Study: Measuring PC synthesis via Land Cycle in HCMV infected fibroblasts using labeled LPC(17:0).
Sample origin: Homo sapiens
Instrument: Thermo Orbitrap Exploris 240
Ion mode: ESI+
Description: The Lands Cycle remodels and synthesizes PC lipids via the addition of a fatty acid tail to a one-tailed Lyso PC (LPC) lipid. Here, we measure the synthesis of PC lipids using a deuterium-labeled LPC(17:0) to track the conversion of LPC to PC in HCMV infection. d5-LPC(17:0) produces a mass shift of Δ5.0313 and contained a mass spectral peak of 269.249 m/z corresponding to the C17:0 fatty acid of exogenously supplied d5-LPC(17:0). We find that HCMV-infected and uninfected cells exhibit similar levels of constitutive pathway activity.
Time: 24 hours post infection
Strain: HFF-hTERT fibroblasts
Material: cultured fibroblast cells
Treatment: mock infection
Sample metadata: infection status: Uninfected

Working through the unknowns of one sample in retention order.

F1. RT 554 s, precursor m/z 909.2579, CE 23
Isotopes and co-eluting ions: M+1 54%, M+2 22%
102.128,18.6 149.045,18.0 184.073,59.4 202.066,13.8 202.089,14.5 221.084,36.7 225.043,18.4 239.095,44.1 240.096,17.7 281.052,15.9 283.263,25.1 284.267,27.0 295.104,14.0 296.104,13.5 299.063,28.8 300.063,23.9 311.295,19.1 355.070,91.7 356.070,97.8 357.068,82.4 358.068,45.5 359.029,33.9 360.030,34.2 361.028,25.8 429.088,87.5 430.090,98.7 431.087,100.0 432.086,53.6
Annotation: No formula scored well. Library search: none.

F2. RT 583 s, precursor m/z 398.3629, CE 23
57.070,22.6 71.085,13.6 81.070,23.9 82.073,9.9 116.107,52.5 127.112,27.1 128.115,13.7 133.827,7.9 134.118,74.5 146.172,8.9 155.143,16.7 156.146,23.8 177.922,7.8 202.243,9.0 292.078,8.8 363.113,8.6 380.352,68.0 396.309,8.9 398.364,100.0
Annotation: Precursor loses H2O to 380.352. Fragment formulas: 380.352 C24H46NO2+, 134.118 C6H16NO2+, 127.112 C8H15O+, 116.107 C6H14NO+. Tentatively the lipid FA 18:1 amide of diisopropanolamine (C24H47NO3, [M+H]+). The spectrum may be mixed.

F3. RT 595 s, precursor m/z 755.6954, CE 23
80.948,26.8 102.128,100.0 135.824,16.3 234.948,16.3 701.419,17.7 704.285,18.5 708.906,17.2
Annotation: Ion formula probably C46H92NO6+. The selected precursor is its M+1 isotope peak. The spectrum may be mixed.

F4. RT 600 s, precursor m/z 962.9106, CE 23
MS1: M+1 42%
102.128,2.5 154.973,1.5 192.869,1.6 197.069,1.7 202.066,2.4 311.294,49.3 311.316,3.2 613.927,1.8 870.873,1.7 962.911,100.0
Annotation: Ion formula probably C61H120NO6+.
Possible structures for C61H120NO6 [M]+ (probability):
  methyl-tris(2-octadecanoyloxyethyl)azanium, CCCCCCCCCCCCCCCCCC(=O)OCC[N+](C)(CCOC(=O)CCCCCCCCCCCCCCCCC)CCOC(=O)CCCCCCCCCCCCCCCCC (30%)
  something else (70%)

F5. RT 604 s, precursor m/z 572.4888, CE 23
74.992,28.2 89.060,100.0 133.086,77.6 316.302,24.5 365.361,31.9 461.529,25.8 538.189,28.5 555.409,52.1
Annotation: No formula scored well. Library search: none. The spectrum may be mixed.

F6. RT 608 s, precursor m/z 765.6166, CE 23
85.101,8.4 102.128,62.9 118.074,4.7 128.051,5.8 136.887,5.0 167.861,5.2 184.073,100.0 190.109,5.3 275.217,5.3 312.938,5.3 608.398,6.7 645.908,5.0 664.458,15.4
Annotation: No formula scored well. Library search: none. The spectrum may be mixed.

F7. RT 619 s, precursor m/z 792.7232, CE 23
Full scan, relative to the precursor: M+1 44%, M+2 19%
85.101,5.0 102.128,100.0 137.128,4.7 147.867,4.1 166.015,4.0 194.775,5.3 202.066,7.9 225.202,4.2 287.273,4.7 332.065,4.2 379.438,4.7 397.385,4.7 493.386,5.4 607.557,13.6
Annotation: No formula scored well. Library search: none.

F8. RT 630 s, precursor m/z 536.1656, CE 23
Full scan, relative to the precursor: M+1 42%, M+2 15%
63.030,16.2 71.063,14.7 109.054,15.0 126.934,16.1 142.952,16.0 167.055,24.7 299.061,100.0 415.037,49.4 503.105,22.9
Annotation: Likely siloxane background ion.

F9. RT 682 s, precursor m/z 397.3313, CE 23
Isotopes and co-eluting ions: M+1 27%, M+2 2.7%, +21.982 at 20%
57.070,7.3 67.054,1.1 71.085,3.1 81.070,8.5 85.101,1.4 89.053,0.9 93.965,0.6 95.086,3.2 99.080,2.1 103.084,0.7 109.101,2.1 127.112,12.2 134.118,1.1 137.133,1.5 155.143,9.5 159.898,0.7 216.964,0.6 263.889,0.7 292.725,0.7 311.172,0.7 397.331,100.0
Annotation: Ion formula C24H45O4+; adduct and structure open.
Possible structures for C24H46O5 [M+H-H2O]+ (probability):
  [2-(hydroxymethyl)-2-(octanoyloxymethyl)butyl] decanoate, CCCCCCCCCC(=O)OCC(CC)(CO)COC(=O)CCCCCCC (18%)
  something else (82%)

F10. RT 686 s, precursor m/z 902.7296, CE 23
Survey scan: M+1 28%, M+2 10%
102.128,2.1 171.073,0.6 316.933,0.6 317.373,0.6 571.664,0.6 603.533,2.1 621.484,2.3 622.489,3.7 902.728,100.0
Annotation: Ion formula C57H98NaO6+; adduct and structure open. The selected precursor is its M+1 isotope peak.

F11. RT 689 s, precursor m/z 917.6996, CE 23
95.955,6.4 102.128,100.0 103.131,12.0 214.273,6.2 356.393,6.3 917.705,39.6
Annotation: Ion formula C57H98KO6+; adduct and structure open. This ion alone may not settle the call. Some main peaks are unassigned, so the spectrum may be mixed. The spectrum may be mixed.

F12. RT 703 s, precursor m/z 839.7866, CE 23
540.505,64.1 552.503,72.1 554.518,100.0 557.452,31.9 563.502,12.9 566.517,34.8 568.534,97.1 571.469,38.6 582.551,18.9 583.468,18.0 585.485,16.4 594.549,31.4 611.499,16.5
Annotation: Ion formula probably C52H104NO6+. The selected precursor is its M+1 isotope peak. The spectrum may be mixed.

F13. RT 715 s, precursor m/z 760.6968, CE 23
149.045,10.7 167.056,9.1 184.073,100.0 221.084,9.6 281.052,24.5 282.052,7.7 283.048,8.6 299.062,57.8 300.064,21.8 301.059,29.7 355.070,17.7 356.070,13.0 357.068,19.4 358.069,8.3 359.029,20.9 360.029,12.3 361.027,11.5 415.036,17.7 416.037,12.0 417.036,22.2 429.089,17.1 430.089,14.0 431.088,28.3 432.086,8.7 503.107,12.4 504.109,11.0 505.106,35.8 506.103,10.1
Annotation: No formula scored well. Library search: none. The spectrum may be mixed.

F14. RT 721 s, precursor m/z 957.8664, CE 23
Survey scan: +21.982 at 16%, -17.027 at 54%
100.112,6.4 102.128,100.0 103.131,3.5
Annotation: Ion formula C61H114NO6+; adduct and structure open. Class: Glycerolipids. The selected precursor is its M+1 isotope peak.

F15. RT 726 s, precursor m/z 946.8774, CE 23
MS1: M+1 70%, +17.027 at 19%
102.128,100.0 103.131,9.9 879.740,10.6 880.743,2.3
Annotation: Ion formula probably C60H116NO6+. This scan alone may not settle the call.

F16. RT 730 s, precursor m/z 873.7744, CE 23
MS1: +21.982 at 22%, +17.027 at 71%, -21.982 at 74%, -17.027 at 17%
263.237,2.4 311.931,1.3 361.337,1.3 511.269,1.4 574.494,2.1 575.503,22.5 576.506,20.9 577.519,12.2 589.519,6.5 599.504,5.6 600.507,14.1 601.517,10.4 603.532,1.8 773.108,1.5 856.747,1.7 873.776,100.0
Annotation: Ion formula probably C55H102NO6+.

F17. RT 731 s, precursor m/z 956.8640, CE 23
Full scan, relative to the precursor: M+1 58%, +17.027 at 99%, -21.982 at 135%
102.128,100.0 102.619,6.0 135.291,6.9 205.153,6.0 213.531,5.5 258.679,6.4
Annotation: Ion formula C61H114NO6+; adduct and structure open. Class: Glycerolipids. This scan alone may not settle the call.

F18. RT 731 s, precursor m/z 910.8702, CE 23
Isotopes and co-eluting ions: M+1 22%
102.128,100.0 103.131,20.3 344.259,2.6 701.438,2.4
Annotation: Ion formula C57H114NO6+; adduct and structure open. The selected precursor is its M+2 isotope peak.

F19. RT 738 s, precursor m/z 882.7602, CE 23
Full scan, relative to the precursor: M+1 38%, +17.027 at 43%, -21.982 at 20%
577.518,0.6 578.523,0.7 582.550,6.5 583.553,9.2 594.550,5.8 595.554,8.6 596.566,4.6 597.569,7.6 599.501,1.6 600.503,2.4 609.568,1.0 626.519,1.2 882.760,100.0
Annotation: Ion formula C55H102NaO6+; adduct and structure open. The selected precursor is its M+1 isotope peak.
